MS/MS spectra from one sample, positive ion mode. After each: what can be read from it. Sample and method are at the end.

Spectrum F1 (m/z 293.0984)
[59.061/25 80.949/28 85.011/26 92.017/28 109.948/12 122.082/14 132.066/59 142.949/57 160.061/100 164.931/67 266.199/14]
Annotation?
[M+H]+ of C10H16N2O8; best candidate, uncertain: EDTA, O=C(O)CN(CCN(CC(=O)O)CC(=O)O)CC(=O)O. Retention 40 s.

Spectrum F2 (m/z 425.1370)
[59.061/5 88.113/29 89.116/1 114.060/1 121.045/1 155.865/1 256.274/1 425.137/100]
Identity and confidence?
Ion formula probably C22H26KO6+. Another ion of the same compound would help confirm this. Retention 53 s.

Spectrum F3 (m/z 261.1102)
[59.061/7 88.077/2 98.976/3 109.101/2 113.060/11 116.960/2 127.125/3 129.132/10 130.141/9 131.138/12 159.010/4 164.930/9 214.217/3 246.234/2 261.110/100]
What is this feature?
By mass alone: 113.060 C6H9O2+, 88.077 C4H10NO+. Retention 54 s.

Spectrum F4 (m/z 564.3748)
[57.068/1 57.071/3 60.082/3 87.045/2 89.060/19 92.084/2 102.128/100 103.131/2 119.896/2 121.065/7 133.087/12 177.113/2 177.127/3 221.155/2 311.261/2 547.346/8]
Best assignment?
Composition C28H54NO10+; not identified further. This scan alone may not settle the call. Confidence 0.96. Retention 57 s.

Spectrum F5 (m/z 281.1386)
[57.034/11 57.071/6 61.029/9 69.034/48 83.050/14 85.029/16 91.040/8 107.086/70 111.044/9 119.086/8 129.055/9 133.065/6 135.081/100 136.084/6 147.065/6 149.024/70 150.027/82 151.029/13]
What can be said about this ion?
Likely formula C15H20O5 ([M+H]+, ion C15H21O5+). Confidence 0.73. Retention 58 s.

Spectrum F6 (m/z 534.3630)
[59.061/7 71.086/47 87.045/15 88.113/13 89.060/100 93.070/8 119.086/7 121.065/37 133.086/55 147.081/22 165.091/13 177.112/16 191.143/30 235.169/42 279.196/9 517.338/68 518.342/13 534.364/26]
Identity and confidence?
Likely formula C27H48O9 ([M+NH4]+, ion C27H52NO9+). Confidence 0.85. Retention 60 s.

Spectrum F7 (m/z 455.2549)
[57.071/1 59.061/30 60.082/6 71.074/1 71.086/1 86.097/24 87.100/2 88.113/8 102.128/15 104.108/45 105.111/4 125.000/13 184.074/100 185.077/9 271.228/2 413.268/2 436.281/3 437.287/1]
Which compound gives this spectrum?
By mass alone: 104.108 C5H14NO+, 102.128 C6H16N+, 88.113 C5H14N+, 86.097 C5H12N+, 60.082 C3H10N+, 59.061 C2H7N2+. Retention 66 s.

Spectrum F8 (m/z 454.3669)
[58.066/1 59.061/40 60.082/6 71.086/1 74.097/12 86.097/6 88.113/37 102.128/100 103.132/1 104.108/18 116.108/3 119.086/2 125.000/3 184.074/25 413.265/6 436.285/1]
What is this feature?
By mass alone: 104.108 C5H14NO+, 102.128 C6H16N+, 88.113 C5H14N+, 86.097 C5H12N+, 74.097 C4H12N+, 60.082 C3H10N+, 59.061 C2H7N2+. Retention 76 s.

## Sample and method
Species: Homo sapiens
Sample metadata: material: plasma; extract: chloroform/methanol (2:1); method: positive mode (ESI+)
Dataset: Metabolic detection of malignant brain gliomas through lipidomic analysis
